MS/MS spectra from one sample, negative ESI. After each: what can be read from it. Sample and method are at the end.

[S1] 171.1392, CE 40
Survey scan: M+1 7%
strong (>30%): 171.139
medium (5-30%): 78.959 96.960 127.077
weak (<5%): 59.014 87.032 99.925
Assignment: Likely formula C10H20O2 ([M-H]-, ion C10H19O2-). It comes off at 654 s.

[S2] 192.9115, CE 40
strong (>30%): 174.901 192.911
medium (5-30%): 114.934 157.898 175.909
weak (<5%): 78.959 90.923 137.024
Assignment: Reads as inorganic or metal-containing ion. (p = 0.80). It comes off at 654 s.

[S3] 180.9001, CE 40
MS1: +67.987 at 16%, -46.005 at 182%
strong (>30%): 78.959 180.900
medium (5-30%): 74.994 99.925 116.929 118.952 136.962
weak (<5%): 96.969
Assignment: Reads as inorganic or metal-containing ion. (p = 0.80). It comes off at 654 s.

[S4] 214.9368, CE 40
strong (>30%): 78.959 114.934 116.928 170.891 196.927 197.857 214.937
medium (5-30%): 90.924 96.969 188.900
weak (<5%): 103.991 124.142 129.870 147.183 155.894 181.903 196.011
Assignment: Reads as inorganic or metal-containing ion. (p = 0.80) The spectrum may be mixed. It comes off at 655 s.

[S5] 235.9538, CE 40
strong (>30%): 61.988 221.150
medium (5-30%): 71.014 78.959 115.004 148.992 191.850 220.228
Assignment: No formula scored well. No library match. It comes off at 655 s.

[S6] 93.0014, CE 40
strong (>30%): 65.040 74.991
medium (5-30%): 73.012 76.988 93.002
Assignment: Tentative composition C2H5O2S-. This ion alone may not settle the call. The spectrum may be mixed. It comes off at 655 s.

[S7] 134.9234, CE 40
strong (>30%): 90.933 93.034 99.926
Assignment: Reads as inorganic or metal-containing ion. This scan alone may not settle the call. (p = 0.78) The spectrum may be mixed. It comes off at 656 s.

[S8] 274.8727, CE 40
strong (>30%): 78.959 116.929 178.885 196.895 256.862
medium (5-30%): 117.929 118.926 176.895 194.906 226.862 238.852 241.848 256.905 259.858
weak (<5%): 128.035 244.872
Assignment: Reads as inorganic or metal-containing ion. (p = 0.80) The spectrum may be mixed. It comes off at 656 s.

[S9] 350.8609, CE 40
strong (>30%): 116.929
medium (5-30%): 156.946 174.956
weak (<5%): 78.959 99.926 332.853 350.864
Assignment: Reads as inorganic or metal-containing ion. (p = 0.80). It comes off at 656 s.

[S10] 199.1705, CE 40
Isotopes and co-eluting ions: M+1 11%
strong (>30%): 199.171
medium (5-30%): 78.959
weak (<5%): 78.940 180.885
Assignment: Ion formula C12H23O2-; adduct and structure open. It comes off at 657 s.

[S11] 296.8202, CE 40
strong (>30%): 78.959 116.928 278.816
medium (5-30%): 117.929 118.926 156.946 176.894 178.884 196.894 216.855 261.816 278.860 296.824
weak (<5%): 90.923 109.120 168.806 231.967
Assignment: Reads as inorganic or metal-containing ion. (p = 0.80) The spectrum may be mixed. It comes off at 657 s.

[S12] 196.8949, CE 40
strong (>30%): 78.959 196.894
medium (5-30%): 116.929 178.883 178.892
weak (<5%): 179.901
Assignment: Reads as inorganic or metal-containing ion. (p = 0.80). It comes off at 658 s.

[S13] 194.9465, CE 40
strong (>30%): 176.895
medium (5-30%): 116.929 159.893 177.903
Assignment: Reads as inorganic or metal-containing ion. (p = 0.80) The spectrum may be mixed. It comes off at 658 s.

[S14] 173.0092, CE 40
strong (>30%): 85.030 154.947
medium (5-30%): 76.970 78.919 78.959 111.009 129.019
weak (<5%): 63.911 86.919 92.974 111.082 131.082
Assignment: [M-H]- of C6H6O6, probably Aconitic acid, O=C(O)C=C(CC(=O)O)C(=O)O. Much of the strong signal is not assigned to this ion. It comes off at 658 s.

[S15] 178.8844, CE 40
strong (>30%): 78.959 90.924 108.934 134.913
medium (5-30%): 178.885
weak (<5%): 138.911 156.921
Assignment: Reads as inorganic or metal-containing ion. (p = 0.80) The spectrum may be mixed. It comes off at 658 s.

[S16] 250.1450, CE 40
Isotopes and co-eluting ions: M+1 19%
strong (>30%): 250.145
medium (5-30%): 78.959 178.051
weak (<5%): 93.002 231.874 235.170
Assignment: Tentative composition C14H20NO3-. It comes off at 658 s.

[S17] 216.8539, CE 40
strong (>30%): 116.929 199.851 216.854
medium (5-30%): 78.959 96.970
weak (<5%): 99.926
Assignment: Reads as inorganic or metal-containing ion. (p = 0.80). It comes off at 658 s.

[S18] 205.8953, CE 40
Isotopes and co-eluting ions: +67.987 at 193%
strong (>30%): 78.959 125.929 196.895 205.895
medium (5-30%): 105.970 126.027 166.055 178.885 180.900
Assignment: Reads as inorganic or metal-containing ion. (p = 0.80). It comes off at 659 s.

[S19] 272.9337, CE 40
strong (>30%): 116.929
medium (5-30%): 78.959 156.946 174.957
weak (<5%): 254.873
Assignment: Reads as inorganic or metal-containing ion. (p = 0.80) The spectrum may be mixed. It comes off at 659 s.

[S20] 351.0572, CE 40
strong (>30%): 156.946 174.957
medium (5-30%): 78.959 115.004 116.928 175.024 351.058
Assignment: Reads as inorganic or metal-containing ion. (p = 0.80) The spectrum may be mixed. It comes off at 660 s.

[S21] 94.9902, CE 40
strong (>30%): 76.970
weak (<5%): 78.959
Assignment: Tentative composition CH4O3P-. Much of the strong signal is not assigned to this ion. The spectrum may be mixed. It comes off at 660 s.

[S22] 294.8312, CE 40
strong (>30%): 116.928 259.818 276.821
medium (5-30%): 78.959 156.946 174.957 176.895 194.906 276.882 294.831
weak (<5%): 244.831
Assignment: Reads as inorganic or metal-containing ion. (p = 0.80). It comes off at 660 s.

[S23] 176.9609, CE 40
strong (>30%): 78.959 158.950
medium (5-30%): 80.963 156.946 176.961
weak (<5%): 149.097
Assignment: Reads as inorganic or metal-containing ion. (p = 0.80). It comes off at 661 s.

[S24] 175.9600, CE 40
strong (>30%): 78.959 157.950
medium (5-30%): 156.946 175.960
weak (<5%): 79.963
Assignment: Tentative composition CH5O6P2-. The selected precursor is its M+1 isotope peak. It comes off at 661 s.

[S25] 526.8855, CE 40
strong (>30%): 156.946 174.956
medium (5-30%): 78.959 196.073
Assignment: Reads as inorganic or metal-containing ion. (p = 0.80). It comes off at 661 s.

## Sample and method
MS platform: Thermo Q Exactive HF-X Orbitrap
Preparation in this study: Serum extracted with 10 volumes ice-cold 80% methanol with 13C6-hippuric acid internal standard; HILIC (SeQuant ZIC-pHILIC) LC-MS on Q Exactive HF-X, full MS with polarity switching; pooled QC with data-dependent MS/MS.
Run type: pooled QC
Method: negative ion data-dependent MS/MS
This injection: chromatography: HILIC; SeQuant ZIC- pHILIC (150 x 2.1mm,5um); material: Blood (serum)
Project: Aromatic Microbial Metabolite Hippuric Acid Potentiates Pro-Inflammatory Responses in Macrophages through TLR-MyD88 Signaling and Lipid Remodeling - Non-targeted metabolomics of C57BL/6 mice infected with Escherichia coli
